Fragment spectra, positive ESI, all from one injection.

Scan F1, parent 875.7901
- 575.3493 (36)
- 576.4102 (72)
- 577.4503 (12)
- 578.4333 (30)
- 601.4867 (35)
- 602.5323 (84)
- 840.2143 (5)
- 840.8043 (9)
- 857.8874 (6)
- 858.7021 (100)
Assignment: Ion formula probably C55H104NO6+. What was isolated is the M+1 isotope of that ion. It comes off at 7 s.

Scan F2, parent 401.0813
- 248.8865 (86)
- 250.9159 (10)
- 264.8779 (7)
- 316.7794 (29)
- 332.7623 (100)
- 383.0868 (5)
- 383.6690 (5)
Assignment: Reads as inorganic or metal-containing ion. Confidence 0.65. It comes off at 16 s.

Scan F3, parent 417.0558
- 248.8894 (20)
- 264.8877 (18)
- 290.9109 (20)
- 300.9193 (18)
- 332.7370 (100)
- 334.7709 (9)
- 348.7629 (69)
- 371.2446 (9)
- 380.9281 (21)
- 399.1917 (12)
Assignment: Reads as inorganic or metal-containing ion. Confidence 0.65. It comes off at 17 s.

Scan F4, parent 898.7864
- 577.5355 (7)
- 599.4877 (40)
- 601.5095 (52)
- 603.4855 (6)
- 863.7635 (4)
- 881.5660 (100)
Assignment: The ion is C57H104NO6+. Much of the strong signal is not assigned to this ion. It comes off at 48 s.

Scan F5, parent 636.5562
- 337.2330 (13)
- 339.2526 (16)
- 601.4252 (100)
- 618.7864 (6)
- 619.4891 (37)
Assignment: Ion formula probably C39H74NO5+. This scan alone may not settle the call. Much of the strong signal is not assigned to this ion. It comes off at 49 s.

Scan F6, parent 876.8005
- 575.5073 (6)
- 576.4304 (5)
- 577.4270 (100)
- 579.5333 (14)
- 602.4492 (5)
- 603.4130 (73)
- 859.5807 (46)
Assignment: Ion formula probably C55H106NO6+. Much of the strong signal is not assigned to this ion. It comes off at 80 s.

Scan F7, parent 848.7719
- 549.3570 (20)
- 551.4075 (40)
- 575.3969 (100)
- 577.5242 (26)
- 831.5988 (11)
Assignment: Ion formula probably C53H102NO6+. Much of the strong signal is not assigned to this ion. It comes off at 108 s.

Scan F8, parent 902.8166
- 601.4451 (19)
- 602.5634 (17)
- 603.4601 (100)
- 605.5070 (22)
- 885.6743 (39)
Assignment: Ion formula probably C57H108NO6+. Much of the strong signal is not assigned to this ion. It comes off at 112 s.

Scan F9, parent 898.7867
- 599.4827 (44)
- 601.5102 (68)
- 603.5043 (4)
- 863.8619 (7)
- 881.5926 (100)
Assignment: Ion formula probably C57H104NO6+. Much of the strong signal is not assigned to this ion. It comes off at 114 s.

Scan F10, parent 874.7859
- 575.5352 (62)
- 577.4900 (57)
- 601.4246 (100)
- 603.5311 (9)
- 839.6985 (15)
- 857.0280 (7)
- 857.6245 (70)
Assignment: Ion formula probably C55H104NO6+. Much of the strong signal is not assigned to this ion. It comes off at 140 s.

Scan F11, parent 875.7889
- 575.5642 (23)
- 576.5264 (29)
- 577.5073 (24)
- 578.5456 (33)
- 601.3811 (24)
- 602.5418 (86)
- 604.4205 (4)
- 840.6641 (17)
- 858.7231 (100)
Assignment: Ion formula probably C55H104NO6+. What was isolated is the M+1 isotope of that ion. It comes off at 141 s.

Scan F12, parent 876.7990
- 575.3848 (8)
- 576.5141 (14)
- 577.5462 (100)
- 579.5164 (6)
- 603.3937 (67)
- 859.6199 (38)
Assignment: Ion formula probably C55H106NO6+. Confidence 0.55. It comes off at 215 s.

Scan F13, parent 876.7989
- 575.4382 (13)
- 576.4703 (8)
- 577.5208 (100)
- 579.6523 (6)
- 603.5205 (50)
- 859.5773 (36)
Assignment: Ion formula probably C55H106NO6+. Confidence 0.75. It comes off at 270 s.

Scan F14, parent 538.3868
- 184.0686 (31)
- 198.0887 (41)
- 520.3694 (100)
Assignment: Ion formula probably C27H57NO7P+. It comes off at 318 s.

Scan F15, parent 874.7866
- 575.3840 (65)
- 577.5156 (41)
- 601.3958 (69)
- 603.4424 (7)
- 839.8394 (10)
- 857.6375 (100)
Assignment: Ion formula probably C55H104NO6+. Much of the strong signal is not assigned to this ion. It comes off at 342 s.

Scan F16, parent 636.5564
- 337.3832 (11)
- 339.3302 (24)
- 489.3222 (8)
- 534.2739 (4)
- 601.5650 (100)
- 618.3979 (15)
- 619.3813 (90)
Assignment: Ion formula probably C39H74NO5+. This scan alone may not settle the call. Much of the strong signal is not assigned to this ion. It comes off at 396 s.

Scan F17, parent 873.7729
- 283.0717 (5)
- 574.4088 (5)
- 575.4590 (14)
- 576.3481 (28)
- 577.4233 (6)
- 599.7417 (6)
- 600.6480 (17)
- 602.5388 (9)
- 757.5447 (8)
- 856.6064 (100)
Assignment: Ion formula probably C55H102NO6+. What was isolated is the M+1 isotope of that ion. It comes off at 406 s.

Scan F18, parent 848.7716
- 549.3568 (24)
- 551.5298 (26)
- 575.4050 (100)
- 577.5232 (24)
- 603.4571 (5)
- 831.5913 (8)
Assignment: Ion formula probably C53H102NO6+. Much of the strong signal is not assigned to this ion. It comes off at 443 s.

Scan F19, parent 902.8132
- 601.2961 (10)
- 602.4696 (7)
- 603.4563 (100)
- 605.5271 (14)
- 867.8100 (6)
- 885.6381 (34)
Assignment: Ion formula probably C57H108NO6+. This scan alone may not settle the call. Much of the strong signal is not assigned to this ion. It comes off at 503 s.

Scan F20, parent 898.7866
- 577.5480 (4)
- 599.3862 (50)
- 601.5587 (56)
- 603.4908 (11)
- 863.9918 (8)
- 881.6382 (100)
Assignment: Ion formula probably C57H104NO6+. Much of the strong signal is not assigned to this ion. It comes off at 514 s.

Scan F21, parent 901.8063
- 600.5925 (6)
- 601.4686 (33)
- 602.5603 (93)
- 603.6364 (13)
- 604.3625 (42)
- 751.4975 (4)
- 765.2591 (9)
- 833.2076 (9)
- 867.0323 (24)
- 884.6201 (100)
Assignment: Ion formula probably C57H106NO6+. What was isolated is the M+1 isotope of that ion. It comes off at 525 s.

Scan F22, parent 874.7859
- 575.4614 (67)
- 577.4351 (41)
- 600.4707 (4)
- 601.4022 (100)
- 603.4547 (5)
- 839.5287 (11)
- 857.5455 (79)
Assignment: Ion formula probably C55H104NO6+. This scan alone may not settle the call. Much of the strong signal is not assigned to this ion. It comes off at 547 s.

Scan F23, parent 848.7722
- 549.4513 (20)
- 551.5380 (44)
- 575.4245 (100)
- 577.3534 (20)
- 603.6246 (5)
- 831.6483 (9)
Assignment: Ion formula probably C53H102NO6+. Much of the strong signal is not assigned to this ion. It comes off at 598 s.

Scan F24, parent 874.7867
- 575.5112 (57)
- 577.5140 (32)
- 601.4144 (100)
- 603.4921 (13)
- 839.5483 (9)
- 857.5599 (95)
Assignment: Ion formula probably C55H104NO6+. Much of the strong signal is not assigned to this ion. It comes off at 613 s.

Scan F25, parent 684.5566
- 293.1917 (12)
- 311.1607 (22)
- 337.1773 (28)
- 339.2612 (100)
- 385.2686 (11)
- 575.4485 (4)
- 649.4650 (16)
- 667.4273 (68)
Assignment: Main product ions: 337.1773 C22H25O3+, 293.1917 C21H25O+. Ion formula probably C43H74NO5+. Much of the strong signal is not assigned to this ion. It comes off at 938 s.

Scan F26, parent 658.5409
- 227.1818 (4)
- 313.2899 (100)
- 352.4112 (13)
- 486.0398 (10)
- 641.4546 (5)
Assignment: Ion formula probably C39H73NNaO5+. Another ion of the same compound would help confirm this. Confidence 0.67. It comes off at 974 s.

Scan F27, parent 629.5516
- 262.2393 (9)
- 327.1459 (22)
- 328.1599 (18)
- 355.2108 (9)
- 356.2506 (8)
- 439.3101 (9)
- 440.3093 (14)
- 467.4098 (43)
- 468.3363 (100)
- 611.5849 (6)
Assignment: Ion formula probably C37H74NO6+. What was isolated is the M+1 isotope of that ion. It comes off at 1090 s.

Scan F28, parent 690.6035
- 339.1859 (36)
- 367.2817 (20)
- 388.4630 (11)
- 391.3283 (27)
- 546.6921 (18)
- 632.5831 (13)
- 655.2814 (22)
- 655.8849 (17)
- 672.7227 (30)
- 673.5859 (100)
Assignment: Ion formula probably C43H80NO5+. It comes off at 1109 s.

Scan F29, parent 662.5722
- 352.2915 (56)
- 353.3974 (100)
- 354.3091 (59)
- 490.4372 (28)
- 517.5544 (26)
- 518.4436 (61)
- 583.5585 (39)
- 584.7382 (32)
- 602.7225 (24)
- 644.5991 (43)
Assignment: Ion formula probably C39H77NNaO5+. Another ion of the same compound would help confirm this. Much of the strong signal is not assigned to this ion. It comes off at 1114 s.

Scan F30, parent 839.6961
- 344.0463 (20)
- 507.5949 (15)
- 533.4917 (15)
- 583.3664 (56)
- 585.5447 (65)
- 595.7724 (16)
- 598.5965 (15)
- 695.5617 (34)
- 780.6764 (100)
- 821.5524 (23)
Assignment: Ion formula probably C53H92NO6+. What was isolated is the M+1 isotope of that ion. It comes off at 1216 s.

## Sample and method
Organism: Mus musculus
MS platform: LTQ-FT Thermo Scientific
Sample metadata: genotype: wild type; material: hepatocyte lipid droplets; treatment: fed high-fat diet; method: phospholipid positive mode LC-MS, FT-ICR
Project: MetaboLights MTBLS26 - GNPS Lipidomic analysis of lipid droplets from murine hepatocytes reveals distinct signatures for nutritional stress.
Tags: murine
